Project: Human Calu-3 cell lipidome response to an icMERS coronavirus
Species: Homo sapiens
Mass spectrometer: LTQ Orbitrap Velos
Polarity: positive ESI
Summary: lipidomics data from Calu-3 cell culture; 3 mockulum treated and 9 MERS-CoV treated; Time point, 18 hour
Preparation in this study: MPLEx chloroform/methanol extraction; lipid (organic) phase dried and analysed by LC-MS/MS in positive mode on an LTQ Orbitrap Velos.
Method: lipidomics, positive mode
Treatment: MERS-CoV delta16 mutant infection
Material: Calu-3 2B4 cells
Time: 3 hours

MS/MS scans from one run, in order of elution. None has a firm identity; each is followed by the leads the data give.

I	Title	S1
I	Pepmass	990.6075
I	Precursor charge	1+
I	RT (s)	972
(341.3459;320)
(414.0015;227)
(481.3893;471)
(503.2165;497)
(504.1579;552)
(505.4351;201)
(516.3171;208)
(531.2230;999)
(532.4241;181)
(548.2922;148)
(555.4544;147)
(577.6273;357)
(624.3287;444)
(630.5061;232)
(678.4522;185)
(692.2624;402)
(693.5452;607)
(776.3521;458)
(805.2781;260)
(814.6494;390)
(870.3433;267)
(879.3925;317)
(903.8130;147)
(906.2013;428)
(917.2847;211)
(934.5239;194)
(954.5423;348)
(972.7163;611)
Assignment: Ion formula probably C58H90NO8P2+. This ion alone may not settle the call.

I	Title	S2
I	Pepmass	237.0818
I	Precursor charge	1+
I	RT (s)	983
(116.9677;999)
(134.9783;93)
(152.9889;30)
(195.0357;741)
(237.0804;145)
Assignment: Likely calcium adduct ion: CaC8H21O3S+.

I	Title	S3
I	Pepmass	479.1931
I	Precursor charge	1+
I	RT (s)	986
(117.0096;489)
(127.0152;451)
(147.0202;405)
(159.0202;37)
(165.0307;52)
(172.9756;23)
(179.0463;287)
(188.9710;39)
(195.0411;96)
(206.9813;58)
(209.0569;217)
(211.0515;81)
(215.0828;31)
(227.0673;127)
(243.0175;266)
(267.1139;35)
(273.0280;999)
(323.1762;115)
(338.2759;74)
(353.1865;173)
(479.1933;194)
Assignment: Ion C21H37O8P2+, likely [M+H]+ of C21H36O8P2; structure open.
Peak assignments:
479.1933 = precursor
353.1865 = C19H30O4P+
323.1762 = C18H28O3P+
273.0280 = C7H15O7P2+
243.0175 = C6H13O6P2+
211.0515 = C10H12O3P+
209.0569 = C7H14O5P+
206.9813 = C2H9O7P2+
195.0411 = C6H12O5P+
179.0463 = C6H12O4P+
165.0307 = C5H10O4P+
147.0202 = C5H8O3P+
127.0152 = C2H8O4P+
Candidates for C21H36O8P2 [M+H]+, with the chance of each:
COP(=O)(OC)OCC1(CO)COP(Oc2ccc(C(C)(C)C)cc2C(C)(C)C)OC1 (in silico), p=0.13
other, p=0.87

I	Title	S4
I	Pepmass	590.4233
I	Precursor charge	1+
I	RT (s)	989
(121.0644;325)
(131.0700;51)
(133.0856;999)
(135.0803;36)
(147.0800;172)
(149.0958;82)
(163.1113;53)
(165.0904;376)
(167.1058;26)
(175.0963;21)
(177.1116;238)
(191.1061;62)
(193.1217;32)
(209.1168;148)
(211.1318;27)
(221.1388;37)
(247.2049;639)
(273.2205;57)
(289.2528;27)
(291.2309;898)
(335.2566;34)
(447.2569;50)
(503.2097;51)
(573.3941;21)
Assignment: Tentatively CCCCCCCCCc1ccc(OCCOCCOCCOCCOCCOCCOCCOCCO)cc1 or a related isomer (C31H56O9, [M+NH4]+).
Peak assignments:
447.2569 = C22H39O9+
291.2309 = C19H31O2+
273.2205 = C19H29O+
247.2049 = C17H27O+
209.1168 = C12H17O3+
191.1061 = C12H15O2+
165.0904 = C10H13O2+
163.1113 = C11H15O+
149.0958 = C10H13O+
147.0800 = C10H11O+
131.0700 = C6H11O3+
121.0644 = C8H9O+
Candidates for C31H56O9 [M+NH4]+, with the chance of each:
CCCCCCCCCc1ccc(OCCOCCOCCOCCOCCOCCOCCOCCO)cc1, p=0.32
CCCCCCC(C)(C)c1ccc(OCCOCCOCCOCCOCCOCCOCCOCCO)cc1, p=0.06
CCC(C)CCC(CC)c1ccc(OCCOCCOCCOCCOCCOCCOCCOCCO)cc1, p=0.04
CCCCC(CCCC)c1ccc(OCCOCCOCCOCCOCCOCCOCCOCCO)cc1, p=0.04
CCCCCC(C)(CC)c1ccc(OCCOCCOCCOCCOCCOCCOCCOCCO)cc1, p=0.03
other, p=0.51

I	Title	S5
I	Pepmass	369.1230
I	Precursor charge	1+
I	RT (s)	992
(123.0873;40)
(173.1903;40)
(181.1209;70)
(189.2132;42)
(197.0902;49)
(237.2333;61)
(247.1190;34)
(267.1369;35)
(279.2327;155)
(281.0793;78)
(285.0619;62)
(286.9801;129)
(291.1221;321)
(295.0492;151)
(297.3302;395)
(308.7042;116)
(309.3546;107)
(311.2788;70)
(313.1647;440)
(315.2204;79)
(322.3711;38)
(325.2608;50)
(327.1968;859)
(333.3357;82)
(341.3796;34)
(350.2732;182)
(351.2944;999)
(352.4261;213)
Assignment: Ion formula probably C21H22O4P+. A better scan would help confirm this.

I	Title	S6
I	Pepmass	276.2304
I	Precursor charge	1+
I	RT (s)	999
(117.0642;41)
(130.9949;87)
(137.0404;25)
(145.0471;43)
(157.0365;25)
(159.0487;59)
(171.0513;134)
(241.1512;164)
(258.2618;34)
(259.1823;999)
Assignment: Composition C18H30NO+; not identified further. A better scan would help confirm this. Much of the strong signal is not assigned to this ion.

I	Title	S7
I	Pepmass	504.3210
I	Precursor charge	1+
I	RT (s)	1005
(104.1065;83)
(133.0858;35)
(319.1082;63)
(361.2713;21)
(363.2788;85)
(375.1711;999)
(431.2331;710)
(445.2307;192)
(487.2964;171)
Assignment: Ion formula probably C29H47NO4P+.
Peak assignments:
487.2964 = C29H44O4P+ (loss of NH3)
431.2331 = C25H36O4P+ (loss of C4H11N)
375.1711 = C21H28O4P+
319.1082 = C17H20O4P+
Candidates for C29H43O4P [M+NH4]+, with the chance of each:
CC(C)(C)c1cc2c(c(C(C)(C)C)c1)OP(=O)(O)Oc1c(cc(C(C)(C)C)cc1C(C)(C)C)C2, p=0.47
other, p=0.53

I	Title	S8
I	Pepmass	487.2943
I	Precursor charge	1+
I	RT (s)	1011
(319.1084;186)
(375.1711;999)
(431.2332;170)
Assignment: [M+H]+ of C29H43O4P; best candidate, uncertain: CC(C)(C)c1cc2c(c(C(C)(C)C)c1)OP(=O)(O)Oc1c(cc(C(C)(C)C)cc1C(C)(C)C)C2.
Peak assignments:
431.2332 = C25H36O4P+ (loss of C4H8)
375.1711 = C21H28O4P+
319.1084 = C17H20O4P+
Candidates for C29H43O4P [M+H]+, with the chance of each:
CC(C)(C)c1cc2c(c(C(C)(C)C)c1)OP(=O)(O)Oc1c(cc(C(C)(C)C)cc1C(C)(C)C)C2, p=0.53
CC(C)(C)c1ccc2c(C(C)(C)C)c1Cc1c(C(C)(C)C)ccc(c1C(C)(C)C)OP(=O)(O)O2, p=0.04
COP1(=O)Oc2c(cc(C(C)(C)C)cc2C(C)(C)C)-c2cc(C(C)(C)C)cc(C(C)(C)C)c2O1, p=0.04
CC(C)(C)c1cc2c(c(C(C)(C)C)c1)Cc1c(cc(C(C)(C)C)cc1C(C)(C)C)OP(=O)(O)O2, p=0.04
other, p=0.35
